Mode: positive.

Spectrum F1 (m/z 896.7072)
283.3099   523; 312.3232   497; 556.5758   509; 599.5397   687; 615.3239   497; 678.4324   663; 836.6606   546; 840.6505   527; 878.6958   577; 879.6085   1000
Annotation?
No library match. Formula: undetermined. Neutral losses: H2O to 878.6958, C4H8 to 840.6505. Retention 3348 s.

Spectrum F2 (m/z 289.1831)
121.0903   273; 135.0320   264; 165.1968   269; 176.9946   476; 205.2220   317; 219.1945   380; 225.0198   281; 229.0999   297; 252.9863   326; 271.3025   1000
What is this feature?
Tentative composition C18H25O3+. Another ion of the same compound would help confirm this. Much of the strong signal is not assigned to this ion. Retention 3366 s.

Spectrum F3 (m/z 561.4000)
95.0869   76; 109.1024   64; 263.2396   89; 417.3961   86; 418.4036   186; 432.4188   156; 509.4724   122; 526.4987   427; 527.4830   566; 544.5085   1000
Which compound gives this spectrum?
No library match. Formula: undetermined. Low-mass fragments fit 109.1024 C8H13+, 95.0869 C7H11+. Retention 3272 s.

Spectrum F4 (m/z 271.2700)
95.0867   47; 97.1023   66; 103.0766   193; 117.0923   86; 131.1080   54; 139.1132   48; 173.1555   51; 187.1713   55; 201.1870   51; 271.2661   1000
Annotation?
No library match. Formula: undetermined. Retention 2999 s.

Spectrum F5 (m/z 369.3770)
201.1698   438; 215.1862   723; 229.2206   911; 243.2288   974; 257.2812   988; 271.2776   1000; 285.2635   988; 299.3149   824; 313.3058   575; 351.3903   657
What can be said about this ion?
Tentative composition C24H49O2+. A better scan would help confirm this. Much of the strong signal is not assigned to this ion. Retention 3507 s.

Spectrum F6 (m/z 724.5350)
266.2809   20; 269.3001   12; 361.2894   318 (C20H42O3P+); 361.9190   13; 364.2504   1000 (C21H34NO4+); 364.9334   43; 583.5645   16; 665.5382   30; 706.5736   182; 707.5032   14
Identity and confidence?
Ion formula C41H75NO7P+; adduct and structure open. Likely class: Glycerophospholipids. A better scan would help confirm this. Confidence 0.98. Retention 3470 s.

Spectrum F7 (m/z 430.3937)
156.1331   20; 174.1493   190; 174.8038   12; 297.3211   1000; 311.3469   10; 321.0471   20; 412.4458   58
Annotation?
Tentative composition C25H52NO4+. Retention 2770 s.

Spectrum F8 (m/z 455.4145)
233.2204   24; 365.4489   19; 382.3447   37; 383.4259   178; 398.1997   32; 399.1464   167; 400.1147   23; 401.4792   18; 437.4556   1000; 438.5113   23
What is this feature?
Tentative composition C28H55O4+. Another ion of the same compound would help confirm this. Much of the strong signal is not assigned to this ion. Retention 3188 s.

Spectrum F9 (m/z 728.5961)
97.1022   111 (C7H13+); 99.1179   16; 111.1180   78 (C8H15+); 113.1336   12; 117.0923   133 (C6H13O2+); 125.1336   20; 131.0718   37; 133.0873   1000; 135.1029   13; 177.1138   186
Which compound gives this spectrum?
Tentatively CCCCCCCCCCCCCCCCCCOCCOCCOCCOCCOCCOCCOCCOCCOCCOCCO or a related isomer (C38H78O11, [M+NH4]+). Likely class: Organooxygen compounds. Confidence 0.52. Retention 2847 s.
Candidates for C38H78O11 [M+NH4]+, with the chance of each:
- CCCCCCCCCCCCCCCCCCOCCOCCOCCOCCOCCOCCOCCOCCOCCOCCO (0.37)
- not listed (0.63)

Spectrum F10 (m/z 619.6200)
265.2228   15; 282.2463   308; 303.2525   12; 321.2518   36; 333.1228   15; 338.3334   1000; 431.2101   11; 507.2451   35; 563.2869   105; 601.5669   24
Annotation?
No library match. Tentative formulas, best first: C40H79N2O2+ 0.52. Top candidate: [M+H]+ of C40H78N2O2. Retention 3098 s.

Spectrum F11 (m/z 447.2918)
95.0867   113 (C7H11+); 97.1023   63 (C7H13+); 109.1025   86 (C8H13+); 111.1182   36; 123.1182   54 (C9H15+); 137.1339   28; 151.0172   27; 181.0280   1000 (C5H10O5P+); 267.2714   63 (C18H35O+); 447.2921   592 (C23H44O6P+ precursor)
Identity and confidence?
C23H44O6P+; most likely C23H43O6P as [M+H]+. No structure assigned. Confidence 0.71. Retention 2607 s.
Candidates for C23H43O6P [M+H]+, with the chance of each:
- CCCCCCCCCCCCCCCCCC(=O)OCC12COP(=O)(OC1)OC2 (in silico) (0.17)
- not listed (0.83)

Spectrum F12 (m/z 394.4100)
95.0867   60 (C7H11+); 97.1024   97 (C7H13+); 109.1025   60 (C8H13+); 111.1182   72 (C8H15+); 114.0927   65 (C6H12NO+); 128.1085   60 (C7H14NO+); 149.1342   53 (C11H17+); 359.3713   113 (C26H47+ (loss of H2O + NH3)); 377.3822   105 (C26H49O+ (loss of NH3)); 394.4088   1000 (C26H52NO+ precursor)
What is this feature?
Likely the lipid FA 26:1 amide (C26H51NO, [M+H]+). Confidence 0.77. Retention 3509 s.

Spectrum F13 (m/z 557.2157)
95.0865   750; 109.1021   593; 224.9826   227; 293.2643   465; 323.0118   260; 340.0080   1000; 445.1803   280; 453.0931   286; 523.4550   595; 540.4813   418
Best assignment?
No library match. Formula: undetermined. Low-mass fragments fit 109.1021 C8H13+, 95.0865 C7H11+. Retention 2754 s.

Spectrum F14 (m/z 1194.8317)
163.1136   174 (C11H15O+); 219.1768   1000 (C15H23O+); 415.1800   164 (C23H27O7+); 563.2344   747; 619.2975   516; 675.3608   558 (C40H51O9+); 731.4238   582 (C44H59O9+); 787.4871   212 (C48H67O9+); 843.5488   134 (C52H75O9+); 899.6133   112 (C56H83O9+)
Identity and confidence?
Tentatively Antioxidant 1010, CC(C)(C)c1cc(CCC(=O)OCC(COC(=O)CCc2cc(C(C)(C)C)c(O)c(C(C)(C)C)c2)(COC(=O)CCc2cc(C(C)(C)C)c(O)c(C(C)(C)C)c2)COC(=O)CCc2cc(C(C)(C)C)c(O)c(C(C)(C)C)c2)cc(C(C)(C)C)c1O or a related isomer (C73H108O12, [M+NH4]+). Confidence 0.68. Retention 3509 s.
Candidates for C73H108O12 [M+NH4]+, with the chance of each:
- Antioxidant 1010, CC(C)(C)c1cc(CCC(=O)OCC(COC(=O)CCc2cc(C(C)(C)C)c(O)c(C(C)(C)C)c2)(COC(=O)CCc2cc(C(C)(C)C)c(O)c(C(C)(C)C)c2)COC(=O)CCc2cc(C(C)(C)C)c(O)c(C(C)(C)C)c2)cc(C(C)(C)C)c1O (0.42)
- not listed (0.58)

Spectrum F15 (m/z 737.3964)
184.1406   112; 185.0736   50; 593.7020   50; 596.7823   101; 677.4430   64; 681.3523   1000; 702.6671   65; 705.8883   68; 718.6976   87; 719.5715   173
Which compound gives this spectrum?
Tentative composition C43H53N4O7+. Retention 3288 s.

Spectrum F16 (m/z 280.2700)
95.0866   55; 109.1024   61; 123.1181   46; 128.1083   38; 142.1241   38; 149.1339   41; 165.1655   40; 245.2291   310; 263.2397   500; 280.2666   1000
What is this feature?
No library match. Formula: undetermined. Retention 3640 s.

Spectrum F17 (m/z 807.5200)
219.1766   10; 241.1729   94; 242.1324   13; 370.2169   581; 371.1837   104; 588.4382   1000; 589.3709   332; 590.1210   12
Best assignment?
Tentative composition C48H69N3NaO6+. The selected precursor is its M+1 isotope peak. Confidence 0.67. Retention 3405 s.

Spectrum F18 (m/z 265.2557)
95.0866   125 (C7H11+); 97.1023   146 (C7H13+); 109.1024   91 (C8H13+); 111.0817   57 (C7H11O+); 111.1181   85 (C8H15+); 121.1025   65 (C9H13+); 135.1183   86 (C10H15+); 149.1341   64 (C11H17+); 247.2447   179 (C18H31+ (loss of H2O)); 265.2557   1000 (C18H33O+ precursor)
What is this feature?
Ion formula C18H33O+; adduct and structure open. Likely class: Fatty Acyls. Confidence 1.00. Retention 2669 s.

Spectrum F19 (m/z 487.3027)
95.0868   14; 156.1400   22; 174.1507   153; 195.0384   15; 263.0469   19; 319.1127   218 (C17H20O4P+); 354.3424   24; 375.1786   1000 (C21H28O4P+); 431.2738   146 (C26H40O3P+ (loss of C3H4O))
Identity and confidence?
Tentative composition C29H44O4P+. A better scan would help confirm this. Confidence 0.60. Retention 3237 s.
Candidates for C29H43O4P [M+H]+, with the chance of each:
- CC(C)(C)c1cc2c(c(C(C)(C)C)c1)OP(=O)(O)Oc1c(cc(C(C)(C)C)cc1C(C)(C)C)C2 (0.29)
- not listed (0.71)

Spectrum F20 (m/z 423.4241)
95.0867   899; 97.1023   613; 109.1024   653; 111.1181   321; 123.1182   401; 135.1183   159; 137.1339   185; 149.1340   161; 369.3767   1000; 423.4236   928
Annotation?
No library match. Tentative formulas, best first: C28H55O2+ 0.69. Assuming C28H55O2+: assigned ions: 369.3767 C24H49O2+, 149.1340 C11H17+, 137.1339 C10H17+, 135.1183 C10H15+, 123.1182 C9H15+, 111.1181 C8H15+, 109.1024 C8H13+, 97.1023 C7H13+, 95.0867 C7H11+. Retention 3506 s.

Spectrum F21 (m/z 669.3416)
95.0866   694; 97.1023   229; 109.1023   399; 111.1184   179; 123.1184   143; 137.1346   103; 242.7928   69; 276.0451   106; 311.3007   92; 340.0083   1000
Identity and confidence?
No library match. Formula: undetermined. Low-mass fragments fit 137.1346 C10H17+, 123.1184 C9H15+, 111.1184 C8H15+, 109.1023 C8H13+, 97.1023 C7H13+, 95.0866 C7H11+. Retention 3460 s.

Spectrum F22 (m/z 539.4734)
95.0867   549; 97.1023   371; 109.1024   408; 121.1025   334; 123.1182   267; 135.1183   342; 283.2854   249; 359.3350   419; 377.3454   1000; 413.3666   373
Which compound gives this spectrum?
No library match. Tentative formulas, best first: C32H64N2O2P+ 0.34. Low-mass fragments fit 135.1183 C10H15+, 123.1182 C9H15+, 121.1025 C9H13+, 109.1024 C8H13+, 97.1023 C7H13+, 95.0867 C7H11+. Retention 3326 s.

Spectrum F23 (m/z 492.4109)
95.0866   1000 (C7H11+); 97.1023   731 (C7H13+); 109.1023   793 (C8H13+); 111.1181   365 (C8H15+); 121.1020   203 (C9H13+); 123.1180   528 (C9H15+); 135.1181   169 (C10H15+); 137.1338   288 (C10H17+); 393.4140   169 (C27H53O+ (loss of C3HNO3)); 492.4109   199 (C30H54NO4+ precursor)
What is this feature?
Tentative composition C30H54NO4+. The call may need more than this one scan. Confidence 0.51. Retention 3349 s.

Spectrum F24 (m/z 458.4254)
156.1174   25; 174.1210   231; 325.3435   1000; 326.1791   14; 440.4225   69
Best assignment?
Ion formula C27H56NO4+; adduct and structure open. A better scan would help confirm this. Retention 3270 s.

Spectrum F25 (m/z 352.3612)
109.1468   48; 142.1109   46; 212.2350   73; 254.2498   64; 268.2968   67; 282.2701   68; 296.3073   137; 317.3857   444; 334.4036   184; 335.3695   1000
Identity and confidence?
Tentative composition C23H46NO+. A better scan would help confirm this. Much of the strong signal is not assigned to this ion. Retention 3224 s.

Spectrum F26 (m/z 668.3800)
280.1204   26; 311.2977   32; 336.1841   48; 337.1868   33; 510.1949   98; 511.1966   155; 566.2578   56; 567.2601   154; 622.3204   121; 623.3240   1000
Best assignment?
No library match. Tentative formulas, best first: C31H59NO12P+ 0.08. Neutral losses: C2H7N to 623.3240. Retention 2725 s.

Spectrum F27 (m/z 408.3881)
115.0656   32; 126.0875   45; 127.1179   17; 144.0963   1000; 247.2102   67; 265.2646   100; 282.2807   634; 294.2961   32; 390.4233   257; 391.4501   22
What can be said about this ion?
Ion formula C26H50NO2+; adduct and structure open. A better scan would help confirm this. Much of the strong signal is not assigned to this ion. Retention 2960 s.

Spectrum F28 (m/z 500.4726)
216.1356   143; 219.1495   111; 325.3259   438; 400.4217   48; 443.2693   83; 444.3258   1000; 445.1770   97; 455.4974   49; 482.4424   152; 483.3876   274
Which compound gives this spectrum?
Tentative composition C30H62NO4+. Much of the strong signal is not assigned to this ion. Retention 3408 s.

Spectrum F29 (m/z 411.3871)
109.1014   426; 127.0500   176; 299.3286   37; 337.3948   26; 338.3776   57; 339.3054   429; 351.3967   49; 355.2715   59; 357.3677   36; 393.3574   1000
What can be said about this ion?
Tentative composition C26H51O3+. A better scan would help confirm this. Much of the strong signal is not assigned to this ion. Retention 3099 s.

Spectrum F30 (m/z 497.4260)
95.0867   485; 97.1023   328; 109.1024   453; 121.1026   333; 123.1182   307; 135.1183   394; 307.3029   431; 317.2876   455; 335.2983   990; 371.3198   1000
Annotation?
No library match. Tentative formulas, best first: C30H57O5+ 0.52. Top candidate: [M+H]+ of C30H56O5. Assuming C30H57O5+: fragments: 371.3198 C22H43O4+, 335.2983 C22H39O2+, 307.3029 C21H39O+, 135.1183 C10H15+, 123.1182 C9H15+, 121.1026 C9H13+, 109.1024 C8H13+, 97.1023 C7H13+, 95.0867 C7H11+. Retention 2691 s.

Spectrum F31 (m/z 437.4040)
95.0866   1000 (C7H11+); 97.1023   775 (C7H13+); 109.1024   895 (C8H13+); 111.1181   569 (C8H15+); 123.1182   658 (C9H15+); 137.1339   440 (C10H17+); 319.3394   339 (C23H43+); 329.3238   722; 347.3345   755 (C24H43O+ (loss of C4H10O2)); 437.4041   613 (C28H53O3+ precursor)
Best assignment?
Tentative composition C28H53O3+. Confidence 0.72. Retention 3313 s.

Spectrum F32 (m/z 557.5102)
278.2066   20; 414.3510   52; 428.4145   29; 442.4326   24; 505.4476   67; 522.5223   289; 523.5079   161; 539.6307   22; 540.4871   1000 (C36H62NO2+ (loss of NH3)); 541.1899   35
What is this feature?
C36H65N2O2+; most likely C36H64N2O2 as [M+H]+. No structure assigned. A better scan would help confirm this. Confidence 0.86. Retention 3086 s.

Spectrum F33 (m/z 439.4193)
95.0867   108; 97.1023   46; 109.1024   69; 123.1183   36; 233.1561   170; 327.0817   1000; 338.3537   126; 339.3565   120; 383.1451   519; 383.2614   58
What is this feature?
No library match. Formula: undetermined. Low-mass fragments fit 109.1024 C8H13+, 95.0867 C7H11+. Retention 3447 s.

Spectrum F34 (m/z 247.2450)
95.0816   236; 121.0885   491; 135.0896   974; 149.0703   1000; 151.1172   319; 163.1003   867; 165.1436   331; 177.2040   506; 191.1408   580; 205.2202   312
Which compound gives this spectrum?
Ion formula C18H31+; adduct and structure open. A better scan would help confirm this. Much of the strong signal is not assigned to this ion. Retention 2643 s.

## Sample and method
Species: Mus musculus
Mass spectrometer: LTQ Orbitrap Velos
Preparation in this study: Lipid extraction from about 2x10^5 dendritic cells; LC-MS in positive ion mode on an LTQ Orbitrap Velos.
This injection: time: 4 h; treatment: mock inoculum; material: dendritic cells; method: lipidomics, positive mode, LTQ Orbitrap Velos
Dataset: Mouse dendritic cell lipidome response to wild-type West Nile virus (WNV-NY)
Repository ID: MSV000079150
